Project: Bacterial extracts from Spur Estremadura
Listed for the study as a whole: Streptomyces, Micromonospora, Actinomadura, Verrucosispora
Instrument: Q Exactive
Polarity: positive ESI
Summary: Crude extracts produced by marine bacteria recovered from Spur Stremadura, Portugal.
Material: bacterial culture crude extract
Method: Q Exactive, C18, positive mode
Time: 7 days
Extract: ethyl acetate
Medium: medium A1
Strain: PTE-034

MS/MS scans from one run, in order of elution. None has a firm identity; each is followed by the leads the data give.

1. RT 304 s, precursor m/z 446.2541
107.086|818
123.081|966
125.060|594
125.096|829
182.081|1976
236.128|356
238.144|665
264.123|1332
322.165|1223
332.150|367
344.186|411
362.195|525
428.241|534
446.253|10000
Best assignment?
Tentative composition C25H36NO6+.
Fragment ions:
  107.086 = C8H11+
  123.081 = C8H11O+
  125.060 = C7H9O2+
  125.096 = C8H13O+
  182.081 = C9H12NO3+
  236.128 = C13H18NO3+
  238.144 = C13H20NO3+
  264.123 = C14H18NO4+ (C11H18O2 lost)
  322.165 = C17H24NO5+ (C8H12O lost)
  332.150 = C18H22NO5+ (C7H14O lost)
  344.186 = C20H26NO4+ (C5H10O2 lost)
  362.195 = C20H28NO5+ (C5H8O lost)
  428.241 = C25H34NO5+ (H2O lost)
  446.253 = precursor

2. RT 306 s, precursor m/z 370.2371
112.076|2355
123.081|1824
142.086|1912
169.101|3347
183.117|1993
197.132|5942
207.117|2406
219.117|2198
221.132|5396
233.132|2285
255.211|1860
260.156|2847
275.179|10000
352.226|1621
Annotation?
Ion C23H32NO3+, likely [M+H]+ of C23H31NO3; structure open.
Fragment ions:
  112.076 = C6H10NO+
  123.081 = C8H11O+
  142.086 = C7H12NO2+
  169.101 = C13H13+
  183.117 = C14H15+ (C9H17NO3 lost)
  197.132 = C15H17+ (C8H15NO3 lost)
  207.117 = C16H15+ (C7H17NO3 lost)
  221.132 = C17H17+ (C6H15NO3 lost)
  255.211 = C19H27+ (C4H5NO3 lost)
  260.156 = C20H20+•
  275.179 = C21H23+ (C2H9NO3 lost)
  352.226 = C23H30NO2+ (H2O lost)

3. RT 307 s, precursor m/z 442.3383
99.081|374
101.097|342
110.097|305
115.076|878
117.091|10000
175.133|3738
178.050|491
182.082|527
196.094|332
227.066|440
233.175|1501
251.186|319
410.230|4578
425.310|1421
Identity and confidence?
[M+NH4]+ of C21H44O8, probably PPG (7), CC(O)COC(C)COC(C)COC(C)COC(C)COC(C)COC(C)CO. Likely class: Organooxygen compounds.
Fragment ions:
  115.076 = C6H11O2+
  117.091 = C6H13O2+
  175.133 = C9H19O3+
  182.082 = C9H12NO3+
  233.175 = C12H25O4+
  425.310 = C21H45O8+ (NH3 lost)
Candidates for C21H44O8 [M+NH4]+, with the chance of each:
  PPG (7), CC(O)COC(C)COC(C)COC(C)COC(C)COC(C)COC(C)CO 73%
  CC(O)COCC(C)OCC(C)OCC(C)OCC(C)OCC(C)OCC(C)O 4%
  something else 23%

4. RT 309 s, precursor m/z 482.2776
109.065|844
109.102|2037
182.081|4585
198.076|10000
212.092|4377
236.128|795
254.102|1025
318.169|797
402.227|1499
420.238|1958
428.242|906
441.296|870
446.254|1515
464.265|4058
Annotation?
Tentative composition C25H40NO8+.
Fragment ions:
  109.065 = C7H9O+
  109.102 = C8H13+
  182.081 = C9H12NO3+
  198.076 = C9H12NO4+
  212.092 = C10H14NO4+
  236.128 = C13H18NO3+
  254.102 = C12H16NO5+
  318.169 = C18H24NO4+ (C7H16O4 lost)
  402.227 = C23H32NO5+ (C2H8O3 lost)
  420.238 = C23H34NO6+ (C2H6O2 lost)
  428.242 = C25H34NO5+ (3 H2O lost)
  446.254 = C25H36NO6+ (2 H2O lost)
  464.265 = C25H38NO7+ (H2O lost)

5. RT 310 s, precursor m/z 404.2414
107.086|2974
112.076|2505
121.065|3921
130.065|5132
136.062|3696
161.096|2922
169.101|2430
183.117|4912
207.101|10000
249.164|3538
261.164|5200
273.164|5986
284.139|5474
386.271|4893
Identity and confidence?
By mass alone: 169.101 C13H13+, 130.065 C9H8N+, 107.086 C8H11+. No formula scored well. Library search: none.

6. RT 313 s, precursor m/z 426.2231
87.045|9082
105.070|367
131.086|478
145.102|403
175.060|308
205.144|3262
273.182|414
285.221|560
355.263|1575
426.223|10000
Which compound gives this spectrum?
By mass alone: 131.086 C10H11+, 87.045 C4H7O2+. Candidate ion formulas, none certain: C20H32N3O7+ (80% of fragment height). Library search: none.

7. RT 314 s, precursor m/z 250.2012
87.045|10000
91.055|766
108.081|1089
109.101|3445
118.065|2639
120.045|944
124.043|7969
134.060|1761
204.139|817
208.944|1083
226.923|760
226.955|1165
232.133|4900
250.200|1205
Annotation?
Tentative composition C12H28NO4+. This scan alone may not settle the call.

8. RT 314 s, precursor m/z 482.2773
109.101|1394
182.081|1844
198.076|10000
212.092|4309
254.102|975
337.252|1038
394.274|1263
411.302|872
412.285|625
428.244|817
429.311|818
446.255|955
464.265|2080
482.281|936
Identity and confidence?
Tentative composition C25H40NO8+.
Fragment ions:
  109.101 = C8H13+
  182.081 = C9H12NO3+
  198.076 = C9H12NO4+
  212.092 = C10H14NO4+
  254.102 = C12H16NO5+
  337.252 = C24H33O+ (CH7NO7 lost)
  394.274 = C23H38O5+•
  428.244 = C25H34NO5+ (3 H2O lost)
  446.255 = C25H36NO6+ (2 H2O lost)
  464.265 = C25H38NO7+ (H2O lost)
  482.281 = precursor

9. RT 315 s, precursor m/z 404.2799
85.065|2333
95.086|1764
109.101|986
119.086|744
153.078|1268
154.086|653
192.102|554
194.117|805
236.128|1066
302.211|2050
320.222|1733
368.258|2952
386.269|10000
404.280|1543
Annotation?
Ion C24H38NO4+, likely [M+H]+ of C24H37NO4; structure open. This scan alone may not settle the call.
Fragment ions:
  85.065 = C5H9O+
  95.086 = C7H11+
  109.101 = C8H13+
  119.086 = C9H11+
  153.078 = C8H11NO2+•
  154.086 = C8H12NO2+
  192.102 = C11H14NO2+
  194.117 = C11H16NO2+
  236.128 = C13H18NO3+ (C11H20O lost)
  302.211 = C19H28NO2+ (C5H10O2 lost)
  320.222 = C19H30NO3+ (C5H8O lost)
  368.258 = C24H34NO2+ (2 H2O lost)
  386.269 = C24H36NO3+ (H2O lost)
  404.280 = precursor

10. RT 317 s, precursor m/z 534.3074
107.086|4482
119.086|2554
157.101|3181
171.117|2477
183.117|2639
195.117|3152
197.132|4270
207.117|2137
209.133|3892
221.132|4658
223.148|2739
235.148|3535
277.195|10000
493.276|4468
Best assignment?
Candidate ion formulas, none certain: C29H44NO8+ (94% of fragment height). If C29H44NO8+: fragments: 277.195 C21H25+, 235.148 C18H19+, 223.148 C17H19+, 221.132 C17H17+, 209.133 C16H17+, 207.117 C16H15+, 197.132 C15H17+, 195.117 C15H15+, 183.117 C14H15+, 171.117 C13H15+, 157.101 C12H13+, 119.086 C9H11+, 107.086 C8H11+. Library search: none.

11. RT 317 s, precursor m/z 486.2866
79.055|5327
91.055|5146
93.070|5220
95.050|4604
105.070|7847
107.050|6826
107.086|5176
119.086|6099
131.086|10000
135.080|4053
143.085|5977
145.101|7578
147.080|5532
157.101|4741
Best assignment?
Ion C28H40NO6+, likely [M+H]+ of C28H39NO6; structure open.
Fragment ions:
  79.055 = C6H7+
  91.055 = C7H7+
  93.070 = C7H9+
  95.050 = C6H7O+
  105.070 = C8H9+
  107.050 = C7H7O+
  107.086 = C8H11+
  119.086 = C9H11+
  131.086 = C10H11+
  135.080 = C9H11O+
  143.085 = C11H11+
  145.101 = C11H13+
  147.080 = C10H11O+
  157.101 = C12H13+

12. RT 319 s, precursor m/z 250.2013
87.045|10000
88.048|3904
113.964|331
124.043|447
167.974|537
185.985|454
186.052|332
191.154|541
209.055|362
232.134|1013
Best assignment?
Ion C12H28NO4+, likely [M+NH4]+ of C12H24O4; structure open.
Fragment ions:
  87.045 = C4H7O2+ (C8H21NO2 lost)
Candidates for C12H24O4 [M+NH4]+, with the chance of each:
  2-(2-hexoxyethoxy)ethyl acetate, CCCCCCOCCOCCOC(C)=O (in silico) 15%
  something else 85%

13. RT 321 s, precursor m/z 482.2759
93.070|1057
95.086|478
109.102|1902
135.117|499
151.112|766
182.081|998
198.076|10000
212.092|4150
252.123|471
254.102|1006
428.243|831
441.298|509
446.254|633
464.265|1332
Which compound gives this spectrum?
Tentative composition C25H40NO8+.
Fragment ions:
  93.070 = C7H9+
  95.086 = C7H11+
  109.102 = C8H13+
  135.117 = C10H15+
  151.112 = C10H15O+
  182.081 = C9H12NO3+
  198.076 = C9H12NO4+
  212.092 = C10H14NO4+
  252.123 = C13H18NO4+
  254.102 = C12H16NO5+
  428.243 = C25H34NO5+ (3 H2O lost)
  446.254 = C25H36NO6+ (2 H2O lost)
  464.265 = C25H38NO7+ (H2O lost)

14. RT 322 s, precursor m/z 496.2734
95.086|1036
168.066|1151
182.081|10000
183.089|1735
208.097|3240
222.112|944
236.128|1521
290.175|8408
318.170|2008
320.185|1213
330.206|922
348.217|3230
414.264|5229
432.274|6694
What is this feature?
Candidate ion formulas, none certain: C26H42NO6S+ (100% of fragment height). If C26H42NO6S+: assigned ions: 432.274 C25H38NO5+, 414.264 C25H36NO4+, 348.217 C20H30NO4+, 330.206 C20H28NO3+, 320.185 C18H26NO4+, 318.170 C18H24NO4+, 290.175 C17H24NO3+, 236.128 C13H18NO3+, 222.112 C12H16NO3+, 208.097 C11H14NO3+, 182.081 C9H12NO3+, 168.066 C8H10NO3+, 95.086 C7H11+. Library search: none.

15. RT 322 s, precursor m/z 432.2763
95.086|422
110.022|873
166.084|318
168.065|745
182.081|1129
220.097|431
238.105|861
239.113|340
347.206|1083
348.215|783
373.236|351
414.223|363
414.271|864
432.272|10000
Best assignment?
Tentative composition C25H38NO5+.
Fragment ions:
  95.086 = C7H11+
  168.065 = C8H10NO3+
  182.081 = C9H12NO3+
  220.097 = C12H14NO3+
  373.236 = C23H33O4+ (C2H5NO lost)
  432.272 = precursor

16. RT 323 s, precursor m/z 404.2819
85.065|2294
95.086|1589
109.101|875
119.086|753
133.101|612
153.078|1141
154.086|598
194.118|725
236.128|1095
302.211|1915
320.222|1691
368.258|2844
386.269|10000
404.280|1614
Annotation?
Candidate ion formulas, none certain: C24H38NO4+ (100% of fragment height). The first would be C24H37NO4 as [M+H]+. If C24H38NO4+: main product ions: 386.269 C24H36NO3+, 368.258 C24H34NO2+, 320.222 C19H30NO3+, 302.211 C19H28NO2+, 236.128 C13H18NO3+, 194.118 C11H16NO2+, 154.086 C8H12NO2+, 133.101 C10H13+, 119.086 C9H11+, 109.101 C8H13+, 95.086 C7H11+, 85.065 C5H9O+. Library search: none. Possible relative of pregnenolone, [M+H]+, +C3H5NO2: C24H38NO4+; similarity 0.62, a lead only.

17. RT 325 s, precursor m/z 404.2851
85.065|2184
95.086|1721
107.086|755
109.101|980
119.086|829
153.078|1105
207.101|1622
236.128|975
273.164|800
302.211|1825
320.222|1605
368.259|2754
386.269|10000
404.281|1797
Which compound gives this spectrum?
By mass alone: 119.086 C9H11+, 109.101 C8H13+, 107.086 C8H11+, 95.086 C7H11+, 85.065 C5H9O+. No formula scored well. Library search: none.

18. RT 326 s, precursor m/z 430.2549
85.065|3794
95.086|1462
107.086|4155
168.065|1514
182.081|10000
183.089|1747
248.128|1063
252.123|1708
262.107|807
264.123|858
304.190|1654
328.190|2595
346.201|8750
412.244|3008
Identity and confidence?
Precursor loses H2O to 412.244. Candidate ion formulas, none certain: C20H36N3O7+ (90% of fragment height). The first would be C20H35N3O7 as [M+H]+. If C20H36N3O7+: peaks explained: 412.244 C20H34N3O6+, 304.190 C18H26NO3+, 252.123 C13H18NO4+, 182.081 C9H12NO3+, 168.065 C8H10NO3+, 107.086 C8H11+, 95.086 C7H11+, 85.065 C5H9O+. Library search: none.

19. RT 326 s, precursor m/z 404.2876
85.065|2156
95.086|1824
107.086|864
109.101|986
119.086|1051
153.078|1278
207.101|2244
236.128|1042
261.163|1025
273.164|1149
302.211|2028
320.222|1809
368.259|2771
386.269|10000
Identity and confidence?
By mass alone: 119.086 C9H11+, 109.101 C8H13+, 107.086 C8H11+, 95.086 C7H11+, 85.065 C5H9O+. No formula scored well. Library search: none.

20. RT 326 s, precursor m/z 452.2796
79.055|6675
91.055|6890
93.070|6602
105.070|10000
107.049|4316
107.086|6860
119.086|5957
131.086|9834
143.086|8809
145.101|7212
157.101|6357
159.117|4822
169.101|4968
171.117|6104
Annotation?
Candidate ion formulas, none certain: C28H38NO4+ (100% of fragment height). If C28H38NO4+: assigned ions: 171.117 C13H15+, 169.101 C13H13+, 159.117 C12H15+, 157.101 C12H13+, 145.101 C11H13+, 143.086 C11H11+, 131.086 C10H11+, 119.086 C9H11+, 107.086 C8H11+, 107.049 C7H7O+, 105.070 C8H9+, 93.070 C7H9+, 91.055 C7H7+, 79.055 C6H7+. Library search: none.

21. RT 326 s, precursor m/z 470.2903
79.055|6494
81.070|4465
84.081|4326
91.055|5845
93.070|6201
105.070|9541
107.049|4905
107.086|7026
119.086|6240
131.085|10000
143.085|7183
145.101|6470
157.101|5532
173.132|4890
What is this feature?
[M+H]+ of C28H39NO5; a weak lead is CC1=CC=CC=CC(O)CC(O)C(O)C(O)C(C)C=CC=CC=CC(=O)NC(C)CC=CC=C1 or something close to it.
Fragment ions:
  79.055 = C6H7+
  81.070 = C6H9+
  84.081 = C5H10N+
  91.055 = C7H7+
  93.070 = C7H9+
  105.070 = C8H9+
  107.049 = C7H7O+
  107.086 = C8H11+
  119.086 = C9H11+
  131.085 = C10H11+
  143.085 = C11H11+
  145.101 = C11H13+
  157.101 = C12H13+
  173.132 = C13H17+

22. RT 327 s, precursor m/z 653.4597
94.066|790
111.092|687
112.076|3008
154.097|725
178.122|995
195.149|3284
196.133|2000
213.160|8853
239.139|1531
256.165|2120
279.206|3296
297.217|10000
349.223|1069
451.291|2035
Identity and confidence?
By mass alone: 154.097 C7H12N3O+, 111.092 C6H11N2+, 94.066 C6H8N+. No formula scored well. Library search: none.

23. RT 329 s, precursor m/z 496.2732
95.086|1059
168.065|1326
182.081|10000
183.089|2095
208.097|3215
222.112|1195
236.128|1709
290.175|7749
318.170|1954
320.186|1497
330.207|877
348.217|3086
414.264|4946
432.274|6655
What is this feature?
Candidate ion formulas, none certain: C26H42NO6S+ (100% of fragment height). If C26H42NO6S+: peaks explained: 432.274 C25H38NO5+, 414.264 C25H36NO4+, 348.217 C20H30NO4+, 330.207 C20H28NO3+, 320.186 C18H26NO4+, 318.170 C18H24NO4+, 290.175 C17H24NO3+, 236.128 C13H18NO3+, 222.112 C12H16NO3+, 208.097 C11H14NO3+, 182.081 C9H12NO3+, 168.065 C8H10NO3+, 95.086 C7H11+. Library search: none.

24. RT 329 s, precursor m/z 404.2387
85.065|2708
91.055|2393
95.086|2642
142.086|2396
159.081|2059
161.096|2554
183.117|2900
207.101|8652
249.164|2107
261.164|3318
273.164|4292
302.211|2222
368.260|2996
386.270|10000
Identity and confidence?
By mass alone: 95.086 C7H11+, 91.055 C7H7+, 85.065 C5H9O+. No formula scored well. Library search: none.

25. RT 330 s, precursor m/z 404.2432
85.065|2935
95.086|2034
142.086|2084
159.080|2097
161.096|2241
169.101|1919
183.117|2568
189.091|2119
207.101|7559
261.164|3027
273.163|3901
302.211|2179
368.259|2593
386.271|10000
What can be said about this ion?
Tentative composition C23H34NO5+.
Fragment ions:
  85.065 = C5H9O+
  95.086 = C7H11+
  142.086 = C7H12NO2+
  159.080 = C11H11O+
  161.096 = C11H13O+
  169.101 = C13H13+
  183.117 = C14H15+
  189.091 = C12H13O2+
  207.101 = C12H15O3+ (C11H19NO2 lost)
  261.164 = C20H21+ (C3H13NO5 lost)
  273.163 = C21H21+ (C2H13NO5 lost)
  302.211 = C19H28NO2+ (C4H6O3 lost)

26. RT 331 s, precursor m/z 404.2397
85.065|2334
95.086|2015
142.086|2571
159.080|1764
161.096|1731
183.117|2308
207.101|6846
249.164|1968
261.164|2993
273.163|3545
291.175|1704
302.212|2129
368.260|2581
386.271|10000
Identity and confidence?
By mass alone: 95.086 C7H11+, 85.065 C5H9O+. No formula scored well. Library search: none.

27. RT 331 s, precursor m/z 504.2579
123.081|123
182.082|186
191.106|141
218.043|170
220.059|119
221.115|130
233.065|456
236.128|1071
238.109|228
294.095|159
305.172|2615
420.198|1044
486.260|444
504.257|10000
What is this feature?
Tentative composition C25H39NNaO8+. Another ion of the same compound would help confirm this.
Fragment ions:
  123.081 = C8H11O+
  182.082 = C9H12NO3+
  191.106 = C10H16NaO2+
  218.043 = C9H9NNaO4+
  220.059 = C9H11NNaO4+
  221.115 = C11H18NaO3+
  233.065 = C9H13O7+
  236.128 = C13H18NO3+
  238.109 = C12H16NO4+
  294.095 = C12H17NNaO6+
  305.172 = C16H26NaO4+ (C9H13NO4 lost)
  420.198 = C20H31NNaO7+ (C5H8O lost)
  504.257 = precursor

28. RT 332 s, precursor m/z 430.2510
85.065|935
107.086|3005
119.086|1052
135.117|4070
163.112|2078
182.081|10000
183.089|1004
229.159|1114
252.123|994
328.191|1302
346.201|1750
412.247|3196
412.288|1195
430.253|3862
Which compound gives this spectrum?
By mass alone: 135.117 C10H15+, 119.086 C9H11+, 107.086 C8H11+, 85.065 C5H9O+. No formula scored well. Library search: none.

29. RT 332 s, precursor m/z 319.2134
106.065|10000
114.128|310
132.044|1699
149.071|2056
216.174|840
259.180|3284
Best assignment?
Candidate ion formulas, none certain: C17H27N4O2+ (100% of fragment height). The first would be C17H26N4O2 as [M+H]+. If C17H27N4O2+: fragment formulas: 259.180 C16H23N2O+, 216.174 C15H22N+, 149.071 C8H9N2O+, 132.044 C8H6NO+, 106.065 C7H8N+. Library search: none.
